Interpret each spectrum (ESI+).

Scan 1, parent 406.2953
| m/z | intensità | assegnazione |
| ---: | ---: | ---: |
| 145.1015 | 20 | C11H13+ |
| 147.1175 | 44 | C11H15+ |
| 199.1484 | 15 | C15H19+ |
| 307.2424 | 20 | C23H31+ |
| 325.2516 | 100 |  |
| 326.2562 | 26 |  |
| 335.2380 | 21 | C24H31O+ |
| 353.2475 | 37 | C24H33O2+ |
| 371.2578 | 66 | C24H35O3+ |
| 372.2617 | 15 |  |
C24H40NO4+; most likely C24H36O4 as [M+NH4]+. No structure assigned. Class: Steroids and steroid derivatives. Observed at 368 s.
Possible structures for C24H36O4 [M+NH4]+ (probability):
  3,12-Diketocholanic acid, CC(CCC(=O)O)C1CCC2C3CCC4CC(=O)CCC4(C)C3CC(=O)C12C (45%)
  3,7-Diketocholanic acid, CC(CCC(=O)O)C1CCC2C3C(=O)CC4CC(=O)CCC4(C)C3CCC12C (7%)
  something else (48%)

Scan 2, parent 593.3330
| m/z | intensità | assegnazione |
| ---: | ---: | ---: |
| 124.0756 | 5 | C7H10NO+ |
| 180.1018 | 100 | C10H14NO2+ |
| 181.1050 | 11 |  |
| 303.1702 | 43 | C17H23N2O3+ |
| 304.1733 | 8 |  |
| 305.1797 | 2 |  |
| 343.1657 | 6 | C19H23N2O4+ |
| 344.1715 | 6 |  |
| 345.1776 | 2 |  |
| 468.2489 | 5 | C26H34N3O5+ |
Tentatively Urobilinogen, CCC1=C(C)C(Cc2[nH]c(Cc3[nH]c(CC4NC(=O)C(C)=C4CC)c(C)c3CCC(=O)O)c(CCC(=O)O)c2C)NC1=O (C33H44N4O6, [M+H]+). Class: Tetrapyrroles and derivatives. Observed at 346 s.
Possible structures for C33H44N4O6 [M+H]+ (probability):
  Urobilinogen, CCC1=C(C)C(Cc2[nH]c(Cc3[nH]c(CC4NC(=O)C(C)=C4CC)c(C)c3CCC(=O)O)c(CCC(=O)O)c2C)NC1=O (65%)
  CCC1=C(C)C(Cc2[nH]c(Cc3[nH]c(CC4NC(=O)C(CC)=C4C)c(C)c3CCC(=O)O)c(CCC(=O)O)c2C)NC1=O (6%)
  something else (29%)

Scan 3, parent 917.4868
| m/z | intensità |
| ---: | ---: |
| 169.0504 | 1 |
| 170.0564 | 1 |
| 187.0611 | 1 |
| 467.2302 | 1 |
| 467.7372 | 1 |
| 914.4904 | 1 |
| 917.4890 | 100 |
Ion formula probably C47H74NaO16+. A better scan would help confirm this. Observed at 393 s.

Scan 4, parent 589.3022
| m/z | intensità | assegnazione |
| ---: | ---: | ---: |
| 299.1378 | 19 |  |
| 348.2068 | 24 | C22H26N3O+ |
| 392.1973 | 15 | C23H26N3O3+ |
| 406.2117 | 18 | C24H28N3O3+ |
| 421.2330 | 15 | C22H33N2O6+ |
| 464.2188 | 100 | C26H30N3O5+ |
| 465.2237 | 72 |  |
| 466.2319 | 69 |  |
| 467.2353 | 14 |  |
| 589.3001 | 29 | C33H41N4O6+ precursor |
C33H41N4O6+; most likely C33H40N4O6 as [M+H]+. No structure assigned. Observed at 302 s.
Possible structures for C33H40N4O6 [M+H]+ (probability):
  CC=C1C(=CC2=NC(=Cc3[nH]c(CC4NC(=O)C(CC)=C4C)c(C)c3CCC(=O)O)C(CCC(=O)O)=C2C)NC(=O)C1C (in silico) (13%)
  something else (87%)

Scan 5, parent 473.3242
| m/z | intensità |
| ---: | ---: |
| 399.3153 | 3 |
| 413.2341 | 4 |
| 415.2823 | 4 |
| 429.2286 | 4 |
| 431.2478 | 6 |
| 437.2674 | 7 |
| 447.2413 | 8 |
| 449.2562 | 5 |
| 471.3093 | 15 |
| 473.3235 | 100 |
Ion formula probably C27H46NaO5+. A better scan would help confirm this. Observed at 388 s.

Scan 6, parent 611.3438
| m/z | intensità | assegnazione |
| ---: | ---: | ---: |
| 124.0738 | 3 |  |
| 164.0696 | 3 |  |
| 180.1015 | 100 | C10H14NO2+ |
| 181.1052 | 14 |  |
| 303.1711 | 24 | C17H23N2O3+ |
| 304.1754 | 9 |  |
| 305.1851 | 3 |  |
| 361.1730 | 4 |  |
| 465.2551 | 3 |  |
| 486.2567 | 5 |  |
C33H47N4O7+; most likely C33H46N4O7 as [M+H]+. No structure assigned. Class: Tetrapyrroles and derivatives. Observed at 301 s.

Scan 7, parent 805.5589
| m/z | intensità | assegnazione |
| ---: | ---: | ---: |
| 357.2787 | 5 | C24H37O2+ |
| 410.2574 | 2 |  |
| 413.2665 | 100 | C24H38NaO4+ |
| 414.2701 | 27 |  |
| 415.2802 | 17 |  |
| 416.2847 | 3 |  |
[M+Na]+ of C48H78O8; a weak lead is CC(CCC(=O)O)C1CCC2C3C(O)CC4CC(OC(=O)CCC(C)C5CCC6C7C(O)CC8CC(O)CCC8(C)C7CC(O)C56C)CCC4(C)C3CCC12C or something close to it. Another ion of the same compound would help confirm this. Observed at 385 s.

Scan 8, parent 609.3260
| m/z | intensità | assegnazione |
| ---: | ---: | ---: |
| 124.0758 | 5 | C7H10NO+ |
| 180.1025 | 100 | C10H14NO2+ |
| 181.1049 | 13 |  |
| 303.1699 | 32 | C17H23N2O3+ |
| 304.1742 | 8 |  |
| 427.2164 | 7 |  |
| 486.2613 | 6 |  |
| 507.1700 | 6 |  |
| 525.1833 | 5 |  |
| 554.2383 | 5 |  |
C33H45N4O7+; most likely C33H44N4O7 as [M+H]+. No structure assigned. Class: Tetrapyrroles and derivatives. Observed at 296 s.
Possible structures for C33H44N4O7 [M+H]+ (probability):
  CCC1=C(C)C(Cc2[nH]c(Cc3[nH]c(CC4NC(=O)C(C)=C4CCO)c(C)c3CCC(=O)O)c(CCC(=O)O)c2C)NC1=O (30%)
  CC=C1C(=O)NC(Cc2[nH]c(Cc3[nH]c(=CC4NC(=O)C(C)C4CC)c(=CO)c3CCC(=O)O)c(CCC(=O)O)c2C)C1C (4%)
  CCC1C(=O)NC(Cc2[nH]c(Cc3[nH]c(C=C4NC(=O)C(C)C4CC)c(C)c3CCC(=O)O)c(CCC(=O)O)c2C)C1=CO (4%)
  something else (62%)

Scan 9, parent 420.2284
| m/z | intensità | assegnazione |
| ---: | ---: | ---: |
| 130.0656 | 15 | C9H8N+ |
| 164.0709 | 3 |  |
| 166.0866 | 28 | C9H12NO2+ |
| 167.0922 | 3 |  |
| 180.1009 | 8 |  |
| 223.1217 | 2 |  |
| 236.1296 | 3 |  |
| 295.1434 | 100 | C18H19N2O2+ |
| 296.1469 | 23 |  |
| 297.1505 | 3 |  |
Ion formula probably C25H30N3O3+. Observed at 328 s.

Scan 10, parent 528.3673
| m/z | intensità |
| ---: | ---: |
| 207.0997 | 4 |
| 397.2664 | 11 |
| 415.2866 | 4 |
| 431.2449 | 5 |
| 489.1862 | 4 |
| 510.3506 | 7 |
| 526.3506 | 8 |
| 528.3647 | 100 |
The ion is C30H51NNaO5+. Observed at 396 s.

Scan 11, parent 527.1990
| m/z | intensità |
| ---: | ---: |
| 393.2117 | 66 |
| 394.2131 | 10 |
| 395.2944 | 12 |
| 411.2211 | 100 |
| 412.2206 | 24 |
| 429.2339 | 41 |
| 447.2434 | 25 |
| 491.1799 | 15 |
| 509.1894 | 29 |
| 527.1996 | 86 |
Neutral losses: H2O to 509.1894, SO3 to 447.2434. Formula: undetermined. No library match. Observed at 312 s.

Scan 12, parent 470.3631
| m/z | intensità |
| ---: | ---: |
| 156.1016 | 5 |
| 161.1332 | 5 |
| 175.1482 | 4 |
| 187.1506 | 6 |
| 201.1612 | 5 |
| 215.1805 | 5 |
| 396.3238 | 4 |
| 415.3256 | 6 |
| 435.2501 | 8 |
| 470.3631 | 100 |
Ion formula probably C30H48NO3+. Observed at 356 s.

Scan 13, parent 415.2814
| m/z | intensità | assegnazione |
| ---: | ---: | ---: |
| 119.0867 | 20 |  |
| 133.1003 | 27 | C10H13+ |
| 147.1164 | 22 | C11H15+ |
| 149.1343 | 21 |  |
| 161.1322 | 25 | C12H17+ |
| 195.0996 | 36 | C9H16NaO3+ |
| 357.2791 | 90 | C24H37O2+ |
| 358.2800 | 23 |  |
| 413.2679 | 32 |  |
| 415.2811 | 100 | C24H40NaO4+ precursor |
Likely Deoxycholic acid, CC(CCC(=O)O)C1CCC2C3CCC4CC(O)CCC4(C)C3CC(O)C12C or a close isomer (C24H40O4, [M+Na]+). Class: Steroids and steroid derivatives. Observed at 358 s.
Possible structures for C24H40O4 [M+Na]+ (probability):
  Deoxycholic acid, CC(CCC(=O)O)C1CCC2C3CCC4CC(O)CCC4(C)C3CC(O)C12C (48%)
  Isodeoxycholic acid, CC(CCC(=O)O)C1CCC2C3C(O)CC4CCCCC4(C)C3CC(O)C12C (9%)
  CC(CCC(=O)O)C1CCC2C3CCC4CC(O)CCC4(C)C3C(O)CC12C (7%)
  3alpha,7alpha,12alpha-Trihydroxy-5beta-cholan-24-al, CC(CCC=O)C1CCC2C3C(O)CC4CC(O)CCC4(C)C3CC(O)C12C (5%)
  Avideoxycholic acid, CC(CCC(=O)O)C1C(O)CC2C3CCC4CC(O)CCC4(C)C3CCC21C (4%)
  something else (27%)

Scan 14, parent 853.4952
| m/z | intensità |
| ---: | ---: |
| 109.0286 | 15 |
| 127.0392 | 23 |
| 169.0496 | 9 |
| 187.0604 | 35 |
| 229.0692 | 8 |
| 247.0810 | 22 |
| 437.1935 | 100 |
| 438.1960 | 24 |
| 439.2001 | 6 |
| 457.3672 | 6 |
C45H73O15+; most likely C45H72O15 as [M+H]+. No structure assigned. Observed at 370 s.

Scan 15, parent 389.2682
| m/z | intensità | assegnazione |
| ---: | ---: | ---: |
| 133.1008 | 37 | C10H13+ |
| 145.1008 | 40 | C11H13+ |
| 157.1018 | 41 | C12H13+ |
| 183.1154 | 39 |  |
| 199.1496 | 38 |  |
| 227.1440 | 41 | C16H19O+ |
| 245.1516 | 45 |  |
| 335.2371 | 84 | C24H31O+ |
| 353.2484 | 100 | C24H33O2+ |
| 371.2569 | 40 |  |
Likely CC(CCC(=O)O)C1CCC2C3C(O)C(O)C4CC(O)CCC4(C)C3CC(O)C12C or a close isomer (C24H40O6, [M+H-2H2O]+). Class: Steroids and steroid derivatives. Observed at 320 s.
Possible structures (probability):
  3beta,7alpha,12alpha-Trihydroxychol-5-en-24-oic Acid, CC(CCC(=O)O)C1CCC2C3C(O)C=C4CC(O)CCC4(C)C3CC(O)C12C as [M+H-H2O]+ (11%)
  CC(CCC(=O)O)C1CCC2C3C(O)C(O)C4CC(O)CCC4(C)C3CC(O)C12C as [M+H-2H2O]+ (5%)
  CC(CCC(=O)O)C1CCC2C3C(=O)C(O)C4CC(O)CCC4(C)C3CCC12C as [M+H-H2O]+ (4%)
  something else (80%)

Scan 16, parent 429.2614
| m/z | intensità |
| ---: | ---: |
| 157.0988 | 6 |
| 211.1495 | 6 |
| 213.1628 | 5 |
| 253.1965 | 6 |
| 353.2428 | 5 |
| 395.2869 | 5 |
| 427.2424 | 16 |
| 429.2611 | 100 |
Ion formula probably C24H38NaO5+. Observed at 320 s.

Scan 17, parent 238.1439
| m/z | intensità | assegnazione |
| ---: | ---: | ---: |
| 109.0642 | 7 | C7H9O+ |
| 109.1001 | 5 |  |
| 119.0863 | 4 | C9H11+ |
| 136.1123 | 25 | C9H14N+ |
| 148.0754 | 14 | C9H10NO+ |
| 149.0828 | 4 |  |
| 150.1274 | 4 | C10H16N+ |
| 178.1234 | 100 | C11H16NO+ |
| 179.1264 | 7 |  |
| 238.1437 | 14 | C13H20NO3+ precursor |
C13H20NO3+; most likely C13H19NO3 as [M+H]+. No structure assigned. Observed at 323 s.

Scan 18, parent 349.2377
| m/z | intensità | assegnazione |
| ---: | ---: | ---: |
| 161.0955 | 56 | C11H13O+ |
| 171.1165 | 25 | C13H15+ |
| 173.0964 | 25 | C12H13O+ |
| 175.1123 | 46 | C12H15O+ |
| 253.1961 | 96 | C19H25+ |
| 254.1995 | 25 |  |
| 271.2057 | 95 | C19H27O+ |
| 295.2030 | 37 |  |
| 313.2186 | 34 |  |
| 331.2268 | 100 | C21H31O3+ |
Tentatively Alfadolone, CC12CC(=O)C3C(CCC4CC(O)CCC43C)C1CCC2C(=O)CO (C21H32O4, [M+H]+). Class: Steroids and steroid derivatives. Observed at 284 s.
Possible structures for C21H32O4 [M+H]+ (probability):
  Alfadolone, CC12CC(=O)C3C(CCC4CC(O)CCC43C)C1CCC2C(=O)CO (51%)
  CC(=O)C1(O)CCC2C3CCC4CC(O)CCC4(C)C3C(=O)CC21C (19%)
  CC12CCC3C(CCC4=CC(=O)CC(O)C43C)C1CCC2C(O)CO (5%)
  CC(=O)C1CCC2C3CCC4CC(O)C(O)CC4(C)C3C(=O)CC12C (3%)
  something else (22%)

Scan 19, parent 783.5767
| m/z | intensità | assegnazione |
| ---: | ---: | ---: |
| 337.2528 | 13 | C24H33O+ |
| 338.2575 | 3 |  |
| 339.2674 | 9 | C24H35O+ |
| 355.2629 | 32 | C24H35O2+ |
| 356.2666 | 9 |  |
| 357.2790 | 100 | C24H37O2+ |
| 358.2819 | 24 |  |
| 373.2743 | 17 | C24H37O3+ |
| 374.2770 | 4 |  |
| 375.2892 | 3 |  |
[M+H]+ of C48H78O8; a weak lead is CC(CCC(=O)O)C1CCC2C3C(O)CC4CC(OC(=O)CCC(C)C5CCC6C7C(O)CC8CC(O)CCC8(C)C7CC(O)C56C)CCC4(C)C3CCC12C or something close to it. Observed at 386 s.
Possible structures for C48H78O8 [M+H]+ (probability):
  CC(CCC(=O)O)C1CCC2C3C(O)CC4CC(OC(=O)CCC(C)C5CCC6C7C(O)CC8CC(O)CCC8(C)C7CC(O)C56C)CCC4(C)C3CCC12C (38%)
  CC(CCC(=O)OC1CCC2(C)C(C1)CC(O)C1C2CC(O)C2(C)C(C(C)CCC(=O)O)CCC12)C1CCC2C3CCC4CC(O)CCC4(C)C3CC(O)C12C (10%)
  CC(CCC(=O)OC1CCC2(C)C(C1)CC(O)C1C2CC(O)C2(C)C(C(C)CCC(=O)O)CCC12)C1CCC2C3C(O)CC4CC(O)CCC4(C)C3CCC12C (7%)
  something else (45%)

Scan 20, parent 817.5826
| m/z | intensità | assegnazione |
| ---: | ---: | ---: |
| 261.1844 | 14 | C17H25O2+ |
| 355.2612 | 32 |  |
| 356.2636 | 6 |  |
| 369.2006 | 9 |  |
| 373.2730 | 100 | C24H37O3+ |
| 374.2756 | 35 |  |
| 375.2114 | 7 | C29H27+ |
| 387.2072 | 5 |  |
| 388.2063 | 6 |  |
| 389.2661 | 8 |  |
The ion is C48H81O10+. A better scan would help confirm this. Observed at 308 s.
Possible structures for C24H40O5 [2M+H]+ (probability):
  cholic acid, CC(CCC(=O)O)C1CCC2C3C(O)CC4CC(O)CCC4(C)C3CC(O)C12C (30%)
  something else (70%)

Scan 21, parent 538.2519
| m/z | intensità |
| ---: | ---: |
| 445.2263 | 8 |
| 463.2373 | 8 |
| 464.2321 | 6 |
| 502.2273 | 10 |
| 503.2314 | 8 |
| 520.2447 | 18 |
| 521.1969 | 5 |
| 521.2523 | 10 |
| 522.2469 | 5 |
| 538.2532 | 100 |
Ion formula probably C30H34F2N3O4+. A better scan would help confirm this. Observed at 328 s.

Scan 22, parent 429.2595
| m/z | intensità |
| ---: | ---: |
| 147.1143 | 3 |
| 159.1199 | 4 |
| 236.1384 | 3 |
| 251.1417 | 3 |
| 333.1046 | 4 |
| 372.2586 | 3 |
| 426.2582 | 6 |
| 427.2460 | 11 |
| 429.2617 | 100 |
Ion formula probably C24H38NaO5+. A better scan would help confirm this. Observed at 295 s.

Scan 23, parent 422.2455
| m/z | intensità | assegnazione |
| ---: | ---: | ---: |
| 108.0825 | 6 |  |
| 130.0647 | 100 | C9H8N+ |
| 131.0692 | 13 |  |
| 168.1024 | 53 | C9H14NO2+ |
| 169.1073 | 6 |  |
| 180.1016 | 24 | C10H14NO2+ |
| 181.1042 | 6 |  |
| 293.1823 | 10 |  |
| 295.1429 | 15 |  |
| 353.2484 | 8 |  |
C25H32N3O3+; most likely C25H31N3O3 as [M+H]+. No structure assigned. Observed at 331 s.

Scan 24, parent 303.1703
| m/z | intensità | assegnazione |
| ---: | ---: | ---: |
| 124.0764 | 10 | C7H10NO+ |
| 166.0864 | 12 | C9H12NO2+ |
| 214.1111 | 11 | C13H14N2O+• |
| 215.1182 | 19 | C13H15N2O+ |
| 228.1259 | 11 | C14H16N2O+• |
| 229.1317 | 14 |  |
| 230.1396 | 15 |  |
| 243.1494 | 100 | C15H19N2O+ |
| 244.1525 | 15 |  |
| 303.1703 | 21 | C17H23N2O3+ precursor |
[M+H]+ of C17H22N2O3; a weak lead is CCC1=C(C)C(=O)NC1=Cc1[nH]c(C)c(CCC(=O)O)c1C or something close to it. Class: Tetrapyrroles and derivatives. Observed at 315 s.
Possible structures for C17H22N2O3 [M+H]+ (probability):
  CCC1=C(C)C(=O)NC1=Cc1[nH]c(C)c(CCC(=O)O)c1C (20%)
  CCC1=C(CC)C(=Cc2[nH]cc(CCC(=O)O)c2C)NC1=O (4%)
  CCC1=C(C)C(=O)NC1=Cc1cc(C)c(CCCC(=O)O)[nH]1 (3%)
  something else (73%)

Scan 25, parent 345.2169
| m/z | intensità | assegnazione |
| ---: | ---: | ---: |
| 146.0593 | 39 | C9H8NO+ |
| 147.0573 | 19 |  |
| 161.0713 | 16 | C9H9N2O+ |
| 184.0755 | 18 | C12H10NO+ |
| 206.0683 | 22 | C10H10N2O3+• |
| 219.0759 | 18 | C11H11N2O3+ |
| 284.1996 | 48 |  |
| 285.1970 | 100 | C18H25N2O+ |
| 286.1998 | 18 |  |
| 345.2165 | 25 | C20H29N2O3+ precursor |
C20H29N2O3+; most likely C20H28N2O3 as [M+H]+. No structure assigned. Observed at 345 s.

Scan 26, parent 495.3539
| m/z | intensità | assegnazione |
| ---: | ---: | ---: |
| 170.0919 | 68 | C7H12N3O2+ |
| 197.1397 | 14 | C9H17N4O+ |
| 224.1008 | 11 |  |
| 241.1299 | 78 | C10H17N4O3+ |
| 242.1308 | 9 |  |
| 309.2599 | 10 |  |
| 433.3505 | 9 |  |
| 477.3419 | 83 |  |
| 478.3458 | 17 |  |
| 495.3544 | 100 | C26H47N4O5+ precursor |
C26H47N4O5+; most likely C26H46N4O5 as [M+H]+. No structure assigned. Observed at 310 s.
Possible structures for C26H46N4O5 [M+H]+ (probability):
  CCCCCCCCCCCCCC(O)CC(=O)NCCC(=O)NC(Cc1cncn1C)C(=O)O (in silico) (6%)
  Cn1cncc1CC(NC(=O)CCNC(=O)CCCCCCCCCCCCCCCO)C(=O)O (in silico) (4%)
  something else (90%)

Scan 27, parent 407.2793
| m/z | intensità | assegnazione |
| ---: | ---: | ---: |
| 197.1325 | 38 | C15H17+ |
| 213.1632 | 41 | C16H21+ |
| 225.1642 | 23 |  |
| 243.1384 | 34 |  |
| 307.2416 | 56 | C23H31+ |
| 325.2503 | 29 |  |
| 335.2356 | 24 |  |
| 353.2482 | 100 | C24H33O2+ |
| 354.2488 | 22 |  |
| 371.2573 | 20 | C24H35O3+ |
Likely 3-alpha-7-beta-12-keto, CC(CCC(=O)O)C1CCC2C3C(O)CC4CC(O)CCC4(C)C3CC(=O)C12C (C24H38O5, [M+H]+). Class: Steroids and steroid derivatives. Observed at 292 s.
Possible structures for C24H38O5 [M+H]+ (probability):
  3-alpha-7-beta-12-keto, CC(CCC(=O)O)C1CCC2C3C(O)CC4CC(O)CCC4(C)C3CC(=O)C12C (78%)
  CC(CCC(=O)O)C1CC(=O)C2C3CCC4CC(O)CCC4(C)C3CC(O)C12C (3%)
  something else (19%)

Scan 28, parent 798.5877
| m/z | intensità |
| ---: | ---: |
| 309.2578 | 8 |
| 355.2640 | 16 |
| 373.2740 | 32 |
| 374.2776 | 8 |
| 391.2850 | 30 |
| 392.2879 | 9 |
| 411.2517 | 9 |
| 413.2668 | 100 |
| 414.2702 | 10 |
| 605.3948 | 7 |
The ion is C48H80NO8+. Another ion of the same compound would help confirm this. Observed at 365 s.

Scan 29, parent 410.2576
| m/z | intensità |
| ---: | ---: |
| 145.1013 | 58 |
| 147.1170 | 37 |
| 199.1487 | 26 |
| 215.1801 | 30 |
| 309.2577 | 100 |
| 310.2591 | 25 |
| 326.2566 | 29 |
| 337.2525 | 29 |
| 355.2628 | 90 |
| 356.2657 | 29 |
Low-mass fragments fit 147.1170 C11H15+, 145.1013 C11H13+. Formula: undetermined. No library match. Observed at 366 s.

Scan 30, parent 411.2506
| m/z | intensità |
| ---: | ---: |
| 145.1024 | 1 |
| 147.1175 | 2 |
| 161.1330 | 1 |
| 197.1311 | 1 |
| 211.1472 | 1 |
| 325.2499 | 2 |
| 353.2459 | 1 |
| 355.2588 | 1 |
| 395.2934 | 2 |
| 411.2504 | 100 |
Tentatively 3,12-Diketocholanic acid, CC(CCC(=O)O)C1CCC2C3CCC4CC(=O)CCC4(C)C3CC(=O)C12C (C24H36O4, [M+Na]+). Observed at 367 s.

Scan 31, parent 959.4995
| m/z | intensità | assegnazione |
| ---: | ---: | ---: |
| 109.0287 | 2 | C6H5O2+ |
| 169.0492 | 3 | C8H9O4+ |
| 170.0523 | 1 |  |
| 331.1037 | 1 |  |
| 485.1237 | 1 | C28H21O8+ |
| 488.2394 | 1 |  |
| 488.7385 | 1 |  |
| 956.4871 | 1 |  |
| 956.9982 | 1 |  |
| 959.4992 | 100 | C49H76NaO17+ precursor |
C49H76NaO17+; most likely C49H76O17 as [M+Na]+. No structure assigned. Another ion of the same compound would help confirm this. Observed at 417 s.

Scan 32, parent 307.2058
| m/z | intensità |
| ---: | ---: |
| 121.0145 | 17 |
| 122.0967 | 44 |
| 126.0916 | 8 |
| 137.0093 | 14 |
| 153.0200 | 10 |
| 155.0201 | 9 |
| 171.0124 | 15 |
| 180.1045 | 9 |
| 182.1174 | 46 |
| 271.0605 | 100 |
Formula: undetermined. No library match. Observed at 291 s.

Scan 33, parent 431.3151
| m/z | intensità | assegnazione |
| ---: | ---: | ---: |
| 107.0866 | 25 |  |
| 119.0856 | 100 | C9H11+ |
| 120.0889 | 12 |  |
| 135.0803 | 72 | C9H11O+ |
| 159.1173 | 9 | C12H15+ |
| 337.2480 | 15 |  |
| 355.2627 | 33 | C24H35O2+ |
| 395.2932 | 13 |  |
| 411.2170 | 15 |  |
| 429.2355 | 14 |  |
C27H43O4+; most likely C27H42O4 as [M+H]+. No structure assigned. Observed at 371 s.

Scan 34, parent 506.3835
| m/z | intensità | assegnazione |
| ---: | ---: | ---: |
| 86.0967 | 32 | C5H12N+ |
| 132.1020 | 100 | C6H14NO2+ |
| 147.1163 | 21 | C11H15+ |
| 215.1800 | 17 | C16H23+ |
| 229.1582 | 19 | C16H21O+ |
| 321.2582 | 46 |  |
| 339.2698 | 71 |  |
| 340.2738 | 22 |  |
| 470.3634 | 76 | C30H48NO3+ |
| 471.3631 | 33 |  |
Likely leucinodeoxycholic acid, CC(C)CC(NC(=O)CCC(C)C1CCC2C3CCC4CC(O)CCC4(C)C3CC(O)C12C)C(=O)O or a close isomer (C30H51NO5, [M+H]+). Observed at 396 s.
Possible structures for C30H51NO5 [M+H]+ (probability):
  leucinodeoxycholic acid, CC(C)CC(NC(=O)CCC(C)C1CCC2C3CCC4CC(O)CCC4(C)C3CC(O)C12C)C(=O)O (75%)
  Ile-DCA, CCC(C)C(NC(=O)CCC(C)C1CCC2C3CCC4CC(O)CCC4(C)C3CC(O)C12C)C(=O)O (3%)
  something else (22%)

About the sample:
Organism or sample type: Acinonyx jubatus
Mass spectrometer: maXis
Preparation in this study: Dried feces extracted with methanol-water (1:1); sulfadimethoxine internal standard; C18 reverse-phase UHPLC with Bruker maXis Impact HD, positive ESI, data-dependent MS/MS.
Time: DAY 16
Treatment: diet change to new meat diet
Method: C18 positive ESI maXis
Health: healthy
Material: feces
Study: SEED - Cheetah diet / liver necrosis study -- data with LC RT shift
